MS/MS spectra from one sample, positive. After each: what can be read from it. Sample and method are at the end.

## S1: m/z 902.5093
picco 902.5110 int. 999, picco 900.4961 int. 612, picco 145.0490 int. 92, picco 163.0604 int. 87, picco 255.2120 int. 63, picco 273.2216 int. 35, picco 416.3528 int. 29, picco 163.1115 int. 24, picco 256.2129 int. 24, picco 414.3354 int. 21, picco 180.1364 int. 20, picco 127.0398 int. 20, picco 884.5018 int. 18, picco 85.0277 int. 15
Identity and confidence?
Best ion formula, uncertain: C45H76NO17+. RT = 280 s

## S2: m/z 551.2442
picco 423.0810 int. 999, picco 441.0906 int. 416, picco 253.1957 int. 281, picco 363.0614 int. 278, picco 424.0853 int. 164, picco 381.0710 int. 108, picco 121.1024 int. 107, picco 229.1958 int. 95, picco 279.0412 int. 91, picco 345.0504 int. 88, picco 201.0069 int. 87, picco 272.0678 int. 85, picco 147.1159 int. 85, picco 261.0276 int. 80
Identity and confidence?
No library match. Formula: undetermined. Low-mass fragments fit 147.1159 C11H15+. RT = 309 s

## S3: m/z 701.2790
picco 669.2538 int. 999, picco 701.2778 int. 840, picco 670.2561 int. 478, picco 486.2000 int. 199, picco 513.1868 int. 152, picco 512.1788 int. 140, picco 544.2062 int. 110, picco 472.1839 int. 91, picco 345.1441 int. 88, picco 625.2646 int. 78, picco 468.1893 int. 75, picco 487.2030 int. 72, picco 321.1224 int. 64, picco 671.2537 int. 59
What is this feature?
[M+Na]+ of C35H42N4O10, probably Hv-NCC-1, COC(=O)C1C(=O)c2c([nH]c(Cc3[nH]c(C=O)c(C)c3CCO)c2C)C1c1[nH]c(CC2NC(=O)C(C(O)CO)=C2C)c(C)c1CCC(=O)O. (p = 0.71). RT = 269 s.
Chance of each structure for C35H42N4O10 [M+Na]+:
Hv-NCC-1, COC(=O)C1C(=O)c2c([nH]c(Cc3[nH]c(C=O)c(C)c3CCO)c2C)C1c1[nH]c(CC2NC(=O)C(C(O)CO)=C2C)c(C)c1CCC(=O)O, p=0.71
none of these, p=0.29
Fragment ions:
321.1224 = C19H17N2O3+
669.2538 = C34H38N4NaO9+
701.2778 = C35H42N4NaO10+ (precursor)

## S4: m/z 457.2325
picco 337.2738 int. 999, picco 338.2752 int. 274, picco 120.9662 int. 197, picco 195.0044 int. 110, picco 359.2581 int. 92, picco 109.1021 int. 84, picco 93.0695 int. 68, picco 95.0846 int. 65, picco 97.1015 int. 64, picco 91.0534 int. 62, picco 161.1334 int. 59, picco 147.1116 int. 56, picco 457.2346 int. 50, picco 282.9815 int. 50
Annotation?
Best ion formula, uncertain: C21H39NaO7P+. This spectrum alone may not be enough to confirm it. RT = 429 s

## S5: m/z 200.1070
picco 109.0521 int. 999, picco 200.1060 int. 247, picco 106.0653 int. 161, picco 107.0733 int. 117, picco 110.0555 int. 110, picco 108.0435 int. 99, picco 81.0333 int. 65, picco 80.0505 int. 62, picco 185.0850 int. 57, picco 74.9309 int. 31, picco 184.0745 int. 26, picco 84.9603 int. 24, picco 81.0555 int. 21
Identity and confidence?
Tentatively 3-(4-methylanilino)phenol, Cc1ccc(Nc2cccc(O)c2)cc1 or a related isomer (C13H13NO, [M+H]+). (p = 0.50). RT = 345 s.
Fragment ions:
81.0333 = C5H5O+
106.0653 = C7H8N+
107.0733 = C7H9N+•
108.0435 = C6H6NO+
109.0521 = C6H7NO+•
200.1060 = C13H14NO+ (precursor)

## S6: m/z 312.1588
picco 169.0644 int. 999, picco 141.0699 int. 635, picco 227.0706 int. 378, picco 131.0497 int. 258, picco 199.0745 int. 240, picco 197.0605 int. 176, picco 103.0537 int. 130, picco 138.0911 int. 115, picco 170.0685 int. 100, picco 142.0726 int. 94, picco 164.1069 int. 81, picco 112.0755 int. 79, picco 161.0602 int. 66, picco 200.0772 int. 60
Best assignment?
[M+H]+ of C19H21NO3, probably Piperettine, O=C(C=CC=CC=Cc1ccc2c(c1)OCO2)N1CCCCC1. Likely class: Benzodioxoles. (p = 0.71). RT = 399 s.
Chance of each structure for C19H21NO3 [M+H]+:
Piperettine, O=C(C=CC=CC=Cc1ccc2c(c1)OCO2)N1CCCCC1, p=0.71
none of these, p=0.29
Fragment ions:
103.0537 = C8H7+
112.0755 = C6H10NO+ (*C(=O)N1CCCCC1)
131.0497 = C9H7O+
138.0911 = C8H12NO+ (*C=CC(=O)N1CCCCC1)
141.0699 = C11H9+
161.0602 = C10H9O2+
164.1069 = C10H14NO+ (*C=CC=CC(=O)N1CCCCC1)
169.0644 = C12H9O+
199.0745 = C13H11O2+ (*C=CC=CC=Cc1ccc2c(c1)OCO2)
227.0706 = C14H11O3+ (*C(=O)C=CC=CC=Cc1ccc2c(c1)OCO2)

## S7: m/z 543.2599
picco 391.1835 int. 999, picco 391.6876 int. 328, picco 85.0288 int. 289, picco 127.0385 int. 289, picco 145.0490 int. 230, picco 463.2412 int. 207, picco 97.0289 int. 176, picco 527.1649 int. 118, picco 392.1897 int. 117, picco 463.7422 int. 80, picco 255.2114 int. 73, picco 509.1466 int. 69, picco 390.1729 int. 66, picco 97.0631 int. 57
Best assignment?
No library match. Formula: undetermined. Low-mass fragments fit 97.0289 C5H5O2+, 85.0288 C4H5O2+. RT = 276 s

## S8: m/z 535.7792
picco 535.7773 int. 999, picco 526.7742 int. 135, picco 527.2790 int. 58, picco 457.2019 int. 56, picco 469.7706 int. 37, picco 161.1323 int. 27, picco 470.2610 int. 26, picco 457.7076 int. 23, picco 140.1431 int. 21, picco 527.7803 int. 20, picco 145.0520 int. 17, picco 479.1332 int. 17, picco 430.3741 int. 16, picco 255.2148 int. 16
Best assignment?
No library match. Formula: undetermined. Low-mass fragments fit 161.1323 C12H17+, 140.1431 C9H18N+. RT = 290 s

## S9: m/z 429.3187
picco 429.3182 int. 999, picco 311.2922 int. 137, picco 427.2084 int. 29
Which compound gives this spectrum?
Best ion formula, uncertain: C24H45O6+. This scan alone may not settle the call. RT = 479 s

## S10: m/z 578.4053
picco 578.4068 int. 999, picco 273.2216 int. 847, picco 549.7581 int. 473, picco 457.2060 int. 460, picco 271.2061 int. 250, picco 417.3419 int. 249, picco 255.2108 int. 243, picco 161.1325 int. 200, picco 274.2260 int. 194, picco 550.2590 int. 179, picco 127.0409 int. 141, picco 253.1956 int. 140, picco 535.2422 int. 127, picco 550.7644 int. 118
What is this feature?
Best ion formula, uncertain: C33H56NO7+. RT = 283 s

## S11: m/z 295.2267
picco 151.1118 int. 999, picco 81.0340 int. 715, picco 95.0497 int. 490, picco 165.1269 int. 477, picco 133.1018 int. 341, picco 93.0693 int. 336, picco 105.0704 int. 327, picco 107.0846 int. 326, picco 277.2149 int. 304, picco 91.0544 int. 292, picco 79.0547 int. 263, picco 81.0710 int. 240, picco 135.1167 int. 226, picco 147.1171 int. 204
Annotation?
Tentatively the lipid FA 18:3;O (C18H30O3, [M+H]+). (p = 0.60). RT = 446 s.
Fragment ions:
79.0547 = C6H7+
81.0340 = C5H5O+
91.0544 = C7H7+
93.0693 = C7H9+
95.0497 = C6H7O+
105.0704 = C8H9+
107.0846 = C8H11+
133.1018 = C10H13+
135.1167 = C10H15+
147.1171 = C11H15+
151.1118 = C10H15O+
165.1269 = C11H17O+
277.2149 = C18H29O2+

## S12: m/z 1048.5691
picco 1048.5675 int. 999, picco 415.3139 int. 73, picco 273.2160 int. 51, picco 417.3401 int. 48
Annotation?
Best ion formula, uncertain: C51H86NO21+. This scan alone may not settle the call. RT = 290 s

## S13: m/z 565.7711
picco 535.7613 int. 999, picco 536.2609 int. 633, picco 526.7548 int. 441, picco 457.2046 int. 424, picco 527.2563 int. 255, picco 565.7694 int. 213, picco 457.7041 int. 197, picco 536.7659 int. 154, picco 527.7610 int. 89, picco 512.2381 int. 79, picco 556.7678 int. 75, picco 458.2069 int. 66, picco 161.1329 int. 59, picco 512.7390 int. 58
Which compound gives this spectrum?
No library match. Formula: undetermined. Neutral losses: CH2O to 535.7613. Low-mass fragments fit 161.1329 C12H17+. RT = 261 s

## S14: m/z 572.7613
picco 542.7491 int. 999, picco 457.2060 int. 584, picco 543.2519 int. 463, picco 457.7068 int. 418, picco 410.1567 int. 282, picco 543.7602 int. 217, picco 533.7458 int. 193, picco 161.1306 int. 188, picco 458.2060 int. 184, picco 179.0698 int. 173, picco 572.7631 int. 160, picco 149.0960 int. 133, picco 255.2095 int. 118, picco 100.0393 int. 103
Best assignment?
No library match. Formula: undetermined. Neutral losses: CH2O to 542.7491. Low-mass fragments fit 149.0960 C10H13O+, 100.0393 C4H6NO2+. RT = 260 s

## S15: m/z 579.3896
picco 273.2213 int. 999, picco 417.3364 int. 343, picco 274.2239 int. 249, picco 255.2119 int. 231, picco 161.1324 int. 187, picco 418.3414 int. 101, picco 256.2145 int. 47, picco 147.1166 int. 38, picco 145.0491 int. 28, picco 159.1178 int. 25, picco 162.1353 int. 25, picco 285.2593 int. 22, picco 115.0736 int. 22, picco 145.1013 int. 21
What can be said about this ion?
[M+H]+ of C33H54O8; probably Timosaponin a1, CC1CCC2(OC1)OC1CC3C4CCC5CC(OC6OC(CO)C(O)C(O)C6O)CCC5(C)C4CCC3(C)C1C2C or a near isomer. (p = 0.72). RT = 313 s.
Chance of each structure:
Timosaponin a1, CC1CCC2(OC1)OC1CC3C4CCC5CC(OC6OC(CO)C(O)C(O)C6O)CCC5(C)C4CCC3(C)C1C2C as [M+H]+, p=0.10
Asparagoside B, CC(CCC1(O)OC2CC3C4CCC5CC(O)CCC5(C)C4CCC3(C)C2C1C)COC1OC(CO)C(O)C(O)C1O as [M+H-H2O]+, p=0.07
none of these, p=0.83
Fragment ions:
161.1324 = C12H17+
273.2213 = C19H29O+
417.3364 = C27H45O3+

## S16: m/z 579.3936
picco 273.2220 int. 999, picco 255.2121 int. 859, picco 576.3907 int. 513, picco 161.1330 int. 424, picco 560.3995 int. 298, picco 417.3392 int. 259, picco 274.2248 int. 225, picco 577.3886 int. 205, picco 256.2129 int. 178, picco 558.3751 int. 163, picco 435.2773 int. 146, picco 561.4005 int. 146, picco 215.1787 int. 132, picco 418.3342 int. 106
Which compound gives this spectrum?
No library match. Formula: undetermined. Neutral losses: C6H10O5 to 417.3392. Low-mass fragments fit 161.1330 C12H17+. RT = 280 s

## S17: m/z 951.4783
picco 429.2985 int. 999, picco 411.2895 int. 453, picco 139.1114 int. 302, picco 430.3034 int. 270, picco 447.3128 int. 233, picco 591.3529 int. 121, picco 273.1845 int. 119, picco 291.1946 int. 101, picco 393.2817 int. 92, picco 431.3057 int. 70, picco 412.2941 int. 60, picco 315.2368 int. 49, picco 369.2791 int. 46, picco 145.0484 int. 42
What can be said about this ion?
Ion C45H75O21+, likely [M+H]+ of C45H74O21; structure open. (p = 0.79). RT = 267 s.
Fragment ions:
139.1114 = C9H15O+
145.0484 = C6H9O4+
273.1845 = C18H25O2+
291.1946 = C18H27O3+
369.2791 = C25H37O2+
411.2895 = C27H39O3+
429.2985 = C27H41O4+
591.3529 = C33H51O9+

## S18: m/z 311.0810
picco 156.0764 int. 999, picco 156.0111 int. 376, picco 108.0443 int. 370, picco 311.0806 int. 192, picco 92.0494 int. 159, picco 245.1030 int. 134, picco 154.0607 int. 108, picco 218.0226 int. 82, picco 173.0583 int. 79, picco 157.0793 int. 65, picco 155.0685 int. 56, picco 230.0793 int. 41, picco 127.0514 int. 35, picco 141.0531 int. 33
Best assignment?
[M+H]+ of C12H14N4O4S, probably Sulfadimethoxine, COc1cc(NS(=O)(=O)c2ccc(N)cc2)nc(OC)n1. (p = 0.79). RT = 272 s.
Chance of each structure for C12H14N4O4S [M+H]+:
Sulfadimethoxine, COc1cc(NS(=O)(=O)c2ccc(N)cc2)nc(OC)n1, p=0.79
sulphamoprine, COc1cc(OC)nc(NS(=O)(=O)c2ccc(N)cc2)n1, p=0.09
Sulfadoxine, COc1ncnc(NS(=O)(=O)c2ccc(N)cc2)c1OC, p=0.05
none of these, p=0.07
Fragment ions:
92.0494 = C6H6N+ (*c1ccc(N)cc1)
108.0443 = C6H6NO+
154.0607 = C6H8N3O2+ (*Nc1cc(OC)nc(OC)n1)
156.0111 = C6H6NO2S+ (*S(=O)(=O)c1ccc(N)cc1)
156.0764 = C6H10N3O2+ (*Nc1cc(OC)nc(OC)n1)
218.0226 = C6H8N3O4S+ (*S(=O)(=O)Nc1cc(OC)nc(OC)n1)
245.1030 = C12H13N4O2+
311.0806 = C12H15N4O4S+ (precursor)

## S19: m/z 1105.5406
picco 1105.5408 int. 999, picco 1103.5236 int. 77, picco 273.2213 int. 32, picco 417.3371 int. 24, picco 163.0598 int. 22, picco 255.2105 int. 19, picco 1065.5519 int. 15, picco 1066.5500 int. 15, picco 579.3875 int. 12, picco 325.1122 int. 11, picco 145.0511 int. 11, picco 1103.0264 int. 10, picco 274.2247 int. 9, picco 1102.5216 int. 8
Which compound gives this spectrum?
Ion formula C51H86NaO24+; adduct and structure open. RT = 279 s

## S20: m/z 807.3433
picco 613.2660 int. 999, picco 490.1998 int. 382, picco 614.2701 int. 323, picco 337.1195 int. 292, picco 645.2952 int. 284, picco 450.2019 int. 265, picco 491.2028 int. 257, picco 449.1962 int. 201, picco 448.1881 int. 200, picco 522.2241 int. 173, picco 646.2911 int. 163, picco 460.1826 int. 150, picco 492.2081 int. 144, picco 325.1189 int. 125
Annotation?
Tentatively C=CC1=C(C)C(Cc2[nH]c(C3c4[nH]c(Cc5[nH]c(C=O)c(C)c5CCOC5OC(CO)C(O)C(O)C5O)c(C)c4C(=O)C3C(=O)OC)c(CCC(=O)O)c2C)NC1=O or a related isomer (C41H50N4O13, [M+H]+). (p = 0.50). RT = 293 s.
Chance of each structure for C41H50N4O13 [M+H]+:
C=CC1=C(C)C(Cc2[nH]c(C3c4[nH]c(Cc5[nH]c(C=O)c(C)c5CCOC5OC(CO)C(O)C(O)C5O)c(C)c4C(=O)C3C(=O)OC)c(CCC(=O)O)c2C)NC1=O, p=0.50
none of these, p=0.50
Fragment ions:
325.1189 = C18H17N2O4+
450.2019 = C25H28N3O5+
460.1826 = C20H30NO11+
490.1998 = C32H28NO4+
491.2028 = C24H31N2O9+
492.2081 = C21H34NO12+
646.2911 = C39H40N3O6+

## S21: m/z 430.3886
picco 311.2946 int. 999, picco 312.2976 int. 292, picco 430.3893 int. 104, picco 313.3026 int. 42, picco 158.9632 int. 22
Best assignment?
Tentatively bis(2-hydroxyethyl)-methyl-(2-octadecanoyloxyethyl)azanium, CCCCCCCCCCCCCCCCCC(=O)OCC[N+](C)(CCO)CCO or a related isomer (C25H52NO4, [M]+). (p = 0.62). RT = 491 s.
Chance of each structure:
bis(2-hydroxyethyl)-methyl-(2-octadecanoyloxyethyl)azanium, CCCCCCCCCCCCCCCCCC(=O)OCC[N+](C)(CCO)CCO as [M]+, p=0.62
2-(2-prop-2-enoxyethoxy)ethyl octadecanoate, C=CCOCCOCCOC(=O)CCCCCCCCCCCCCCCCC as [M+NH4]+, p=0.04
2-[2-[2-(methylamino)ethoxy]ethoxy]ethyl octadecanoate, CCCCCCCCCCCCCCCCCC(=O)OCCOCCOCCNC as [M+H]+, p=0.03
none of these, p=0.31
Fragment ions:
311.2946 = C20H39O2+
430.3893 = C25H52NO4+ (precursor)

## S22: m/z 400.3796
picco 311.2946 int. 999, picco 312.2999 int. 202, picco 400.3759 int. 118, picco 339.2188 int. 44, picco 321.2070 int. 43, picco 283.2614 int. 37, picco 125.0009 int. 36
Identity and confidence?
Best ion formula, uncertain: C24H50NO3+. (p = 0.86). RT = 506 s.
Chance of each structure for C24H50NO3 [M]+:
2-hydroxyethyl-dimethyl-(2-octadecanoyloxyethyl)azanium, CCCCCCCCCCCCCCCCCC(=O)OCC[N+](C)(C)CCO, p=0.45
none of these, p=0.55
Fragment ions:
311.2946 = C20H39O2+
400.3759 = C24H50NO3+ (precursor)

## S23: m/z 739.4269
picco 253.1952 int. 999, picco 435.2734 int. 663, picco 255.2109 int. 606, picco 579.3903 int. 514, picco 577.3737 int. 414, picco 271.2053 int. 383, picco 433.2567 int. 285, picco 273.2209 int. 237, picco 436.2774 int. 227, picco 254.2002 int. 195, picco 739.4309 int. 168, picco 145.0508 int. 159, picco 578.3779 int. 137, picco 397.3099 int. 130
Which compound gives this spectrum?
Best ion formula, uncertain: C39H63O13+. (p = 0.67). RT = 276 s.
Chance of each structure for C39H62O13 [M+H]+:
Melongoside F, CC1CCC2(OC1)OC1CC3C4CC=C5CC(OC6OC(CO)C(O)C(O)C6OC6OC(CO)C(O)C(O)C6O)CCC5(C)C4CCC3(C)C1C2C, p=0.06
CC1=C(CCC(C)COC2OC(CO)C(O)C(O)C2O)OC2CC3C4CC=C5CC(OC6OC(CO)C(O)C(O)C6O)CCC5(C)C4CCC3(C)C12, p=0.04
none of these, p=0.90
Fragment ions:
253.1952 = C19H25+
255.2109 = C19H27+
271.2053 = C19H27O+
273.2209 = C19H29O+
397.3099 = C27H41O2+
433.2567 = C25H37O6+
435.2734 = C25H39O6+
577.3737 = C33H53O8+
579.3903 = C33H55O8+
739.4309 = C39H63O13+ (precursor)

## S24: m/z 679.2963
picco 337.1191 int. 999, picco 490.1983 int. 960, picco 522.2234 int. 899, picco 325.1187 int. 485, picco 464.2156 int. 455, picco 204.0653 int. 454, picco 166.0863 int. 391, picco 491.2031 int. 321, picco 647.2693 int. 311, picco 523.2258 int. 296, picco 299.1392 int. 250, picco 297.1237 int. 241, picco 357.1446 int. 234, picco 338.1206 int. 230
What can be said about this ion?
Tentatively Hv-NCC-1, COC(=O)C1C(=O)c2c([nH]c(Cc3[nH]c(C=O)c(C)c3CCO)c2C)C1c1[nH]c(CC2NC(=O)C(C(O)CO)=C2C)c(C)c1CCC(=O)O (C35H42N4O10, [M+H]+). (p = 0.68). RT = 266 s.
Chance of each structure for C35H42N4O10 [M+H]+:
Hv-NCC-1, COC(=O)C1C(=O)c2c([nH]c(Cc3[nH]c(C=O)c(C)c3CCO)c2C)C1c1[nH]c(CC2NC(=O)C(C(O)CO)=C2C)c(C)c1CCC(=O)O, p=0.68
none of these, p=0.32
Fragment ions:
166.0863 = C9H12NO2+
204.0653 = C11H10NO3+
297.1237 = C17H17N2O3+
299.1392 = C17H19N2O3+
325.1187 = C18H17N2O4+
337.1191 = C19H17N2O4+
357.1446 = C19H21N2O5+
464.2156 = C26H30N3O5+
522.2234 = C28H32N3O7+
647.2693 = C34H39N4O9+

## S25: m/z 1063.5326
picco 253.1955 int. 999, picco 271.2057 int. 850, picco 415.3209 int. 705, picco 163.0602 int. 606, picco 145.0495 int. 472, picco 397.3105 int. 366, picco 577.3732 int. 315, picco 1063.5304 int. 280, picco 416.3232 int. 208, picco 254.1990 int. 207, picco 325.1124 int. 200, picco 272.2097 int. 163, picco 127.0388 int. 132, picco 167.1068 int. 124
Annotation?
Tentatively CC(CCC1(O)OC2CC3C4CC=C5CC(OC6OC(CO)C(OC7OC(CO)C(O)C(O)C7OC7OC(CO)C(O)C(O)C7O)C(O)C6O)CCC5(C)C4CCC3(C)C2C1C)COC1OC(CO)C(O)C(O)C1O or a related isomer (C51H84O24, [M+H-H2O]+). (p = 0.51). RT = 275 s.
Fragment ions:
127.0388 = C6H7O3+
145.0495 = C6H9O4+
163.0602 = C6H11O5+
167.1068 = C10H15O2+
253.1955 = C19H25+
271.2057 = C19H27O+
325.1124 = C12H21O10+
397.3105 = C27H41O2+
415.3209 = C27H43O3+
1063.5304 = C51H83O23+ (precursor)

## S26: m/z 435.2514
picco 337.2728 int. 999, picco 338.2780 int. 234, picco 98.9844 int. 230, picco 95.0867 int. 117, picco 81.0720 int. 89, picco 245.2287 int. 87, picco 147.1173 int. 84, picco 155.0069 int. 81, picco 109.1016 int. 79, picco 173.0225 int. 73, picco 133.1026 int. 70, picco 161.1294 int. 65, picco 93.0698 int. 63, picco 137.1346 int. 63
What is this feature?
Tentatively the lipid LPA 18:2 (C21H39O7P, [M+H]+). (p = 0.57). RT = 430 s.
Fragment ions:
93.0698 = C7H9+
98.9844 = H4O4P+
109.1016 = C8H13+
147.1173 = C11H15+
337.2728 = C21H37O3+

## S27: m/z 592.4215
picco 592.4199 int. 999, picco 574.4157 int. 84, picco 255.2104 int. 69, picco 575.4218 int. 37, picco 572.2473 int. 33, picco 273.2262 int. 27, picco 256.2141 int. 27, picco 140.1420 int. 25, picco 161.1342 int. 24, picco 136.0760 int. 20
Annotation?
Best ion formula, uncertain: C34H58NO7+. This scan alone may not settle the call. RT = 290 s

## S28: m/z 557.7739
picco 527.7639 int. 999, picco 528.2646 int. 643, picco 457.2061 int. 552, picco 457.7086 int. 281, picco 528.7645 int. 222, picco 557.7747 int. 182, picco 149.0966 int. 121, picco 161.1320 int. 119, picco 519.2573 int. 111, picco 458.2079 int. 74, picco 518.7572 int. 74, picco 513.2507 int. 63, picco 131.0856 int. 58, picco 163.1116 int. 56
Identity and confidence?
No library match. Formula: undetermined. Neutral losses: CH2O to 527.7639. Low-mass fragments fit 163.1116 C11H15O+, 161.1320 C12H17+, 149.0966 C10H13O+, 131.0856 C10H11+. RT = 264 s

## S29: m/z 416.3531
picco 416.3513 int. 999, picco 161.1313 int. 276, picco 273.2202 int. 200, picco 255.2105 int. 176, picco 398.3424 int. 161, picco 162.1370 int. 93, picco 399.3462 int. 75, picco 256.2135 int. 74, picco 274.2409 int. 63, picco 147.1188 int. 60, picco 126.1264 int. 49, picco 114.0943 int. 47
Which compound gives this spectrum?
Best ion formula, uncertain: C27H46NO2+. This spectrum alone may not be enough to confirm it. (p = 0.63). RT = 339 s.
Chance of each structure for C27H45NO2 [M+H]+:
Tomatidine, CC1CCC2(NC1)OC1CC3C4CCC5CC(O)CCC5(C)C4CCC3(C)C1C2C, p=0.34
Teinemine, CC1CCC(C(C)C2C(O)CC3C4CC=C5CC(O)CCC5(C)C4CCC32C)NC1, p=0.03
none of these, p=0.63
Fragment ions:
161.1313 = C12H17+
255.2105 = C19H27+
273.2202 = C19H29O+
398.3424 = C27H44NO+
416.3513 = C27H46NO2+ (precursor)

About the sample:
Source given for the study: food metagenome
Mass spectrometer: maXis
This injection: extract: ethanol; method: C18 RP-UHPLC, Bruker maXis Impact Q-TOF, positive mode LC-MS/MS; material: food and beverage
Title: Global Foodomics dataset 3500
